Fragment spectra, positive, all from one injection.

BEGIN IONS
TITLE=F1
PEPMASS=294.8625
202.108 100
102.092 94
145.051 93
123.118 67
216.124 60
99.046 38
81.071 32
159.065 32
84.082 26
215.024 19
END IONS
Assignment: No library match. No formula scored well. Fragments with one fitting formula: 84.082 C5H10N+, 81.071 C6H9+. Often a marker: 84.082 (lysine or pipecolate immonium); isomers are possible. RT = 3.1 min

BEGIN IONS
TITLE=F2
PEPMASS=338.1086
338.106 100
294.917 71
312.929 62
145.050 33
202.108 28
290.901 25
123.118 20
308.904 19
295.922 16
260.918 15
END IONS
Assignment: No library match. No formula scored well. Fragments with one fitting formula: 123.118 C9H15+. RT = 3.2 min

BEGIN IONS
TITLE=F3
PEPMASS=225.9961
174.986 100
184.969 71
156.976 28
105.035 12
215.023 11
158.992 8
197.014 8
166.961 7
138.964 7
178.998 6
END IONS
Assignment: Likely inorganic or metal-containing ion. RT = 3.5 min

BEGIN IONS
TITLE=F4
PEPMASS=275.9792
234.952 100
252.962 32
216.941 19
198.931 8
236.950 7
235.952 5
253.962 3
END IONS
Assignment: Likely inorganic or metal-containing ion. RT = 3.2 min

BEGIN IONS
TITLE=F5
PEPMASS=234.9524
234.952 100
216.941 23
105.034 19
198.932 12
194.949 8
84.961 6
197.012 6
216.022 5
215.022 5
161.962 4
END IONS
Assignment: Probably not a sample metabolite as such: iron adduct ion, FeC9H7O2S+. RT = 3.3 min

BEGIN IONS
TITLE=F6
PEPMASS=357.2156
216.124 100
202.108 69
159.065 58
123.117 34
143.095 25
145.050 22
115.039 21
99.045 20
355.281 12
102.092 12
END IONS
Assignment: Probably not a sample metabolite as such: magnesium adduct ion, MgC17H34N2O2Cl+. RT = 3.5 min

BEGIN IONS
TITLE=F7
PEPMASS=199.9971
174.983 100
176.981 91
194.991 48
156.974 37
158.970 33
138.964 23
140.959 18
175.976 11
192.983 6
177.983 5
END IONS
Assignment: Likely inorganic or metal-containing ion. RT = 3.5 min

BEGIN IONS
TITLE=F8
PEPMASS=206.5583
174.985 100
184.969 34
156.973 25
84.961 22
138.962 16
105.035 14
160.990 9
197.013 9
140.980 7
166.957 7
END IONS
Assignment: Likely inorganic or metal-containing ion. RT = 3.4 min

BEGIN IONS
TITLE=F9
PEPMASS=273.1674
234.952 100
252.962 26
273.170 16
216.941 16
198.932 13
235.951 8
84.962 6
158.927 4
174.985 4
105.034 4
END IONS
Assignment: Likely inorganic or metal-containing ion. RT = 3.3 min

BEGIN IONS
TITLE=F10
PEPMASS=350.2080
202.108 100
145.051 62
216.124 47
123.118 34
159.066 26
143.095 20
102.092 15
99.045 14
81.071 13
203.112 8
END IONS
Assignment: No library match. Tentative formulas, best first: C16H33NO5P+ 0.35; C18H28N3O4+ 0.20. Fragments with one fitting formula: 123.118 C9H15+, 81.071 C6H9+. RT = 3.2 min

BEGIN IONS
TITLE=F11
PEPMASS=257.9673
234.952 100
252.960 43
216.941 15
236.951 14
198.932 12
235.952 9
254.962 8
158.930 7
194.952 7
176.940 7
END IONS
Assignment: Likely inorganic or metal-containing ion. RT = 3.6 min

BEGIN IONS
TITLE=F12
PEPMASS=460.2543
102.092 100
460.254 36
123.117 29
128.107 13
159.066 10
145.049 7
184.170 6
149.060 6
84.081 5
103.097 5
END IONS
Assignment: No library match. Tentative formulas, best first: C22H38NO9+ 0.43. Fragments with one fitting formula: 84.081 C5H10N+. RT = 3.3 min

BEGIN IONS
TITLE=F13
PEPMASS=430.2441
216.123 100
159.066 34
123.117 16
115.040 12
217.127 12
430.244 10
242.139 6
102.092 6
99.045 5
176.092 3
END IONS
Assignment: Likely COC(=O)CCC(=O)OCCN1C(C)(C)CC(OC(=O)CCC(=O)OC)CC1(C)C (C21H35NO8, [M+H]+). Class: Carboxylic acids and derivatives. RT = 3.4 min.
Ranked candidates for C21H35NO8 [M+H]+: COC(=O)CCC(=O)OCCN1C(C)(C)CC(OC(=O)CCC(=O)OC)CC1(C)C 78%; something else 22%
Peaks: m/z 430.244 C21H36NO8+ (precursor); m/z 242.139 C12H20NO4+ (C9H16O4 lost); m/z 216.123 C10H18NO4+; m/z 159.066 C7H11O4+; m/z 123.117 C9H15+; m/z 115.040 C5H7O3+; m/z 102.092 C5H12NO+; m/z 99.045 C5H7O2+

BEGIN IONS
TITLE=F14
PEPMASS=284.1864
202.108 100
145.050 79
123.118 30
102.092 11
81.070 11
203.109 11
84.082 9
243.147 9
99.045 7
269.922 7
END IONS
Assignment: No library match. No formula scored well. Fragments with one fitting formula: 84.082 C5H10N+. RT = 3.0 min

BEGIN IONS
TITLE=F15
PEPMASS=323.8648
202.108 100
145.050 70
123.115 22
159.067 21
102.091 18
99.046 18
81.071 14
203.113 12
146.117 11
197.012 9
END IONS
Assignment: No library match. No formula scored well. Fragments with one fitting formula: 99.046 C5H7O2+, 81.071 C6H9+. RT = 3.1 min

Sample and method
MS platform: impact
Run type: blank
Method: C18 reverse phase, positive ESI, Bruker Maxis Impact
Project: SEED Grants - - Fecal
Tags: GNPS, SEED Grants, Metabolomics, Fecal
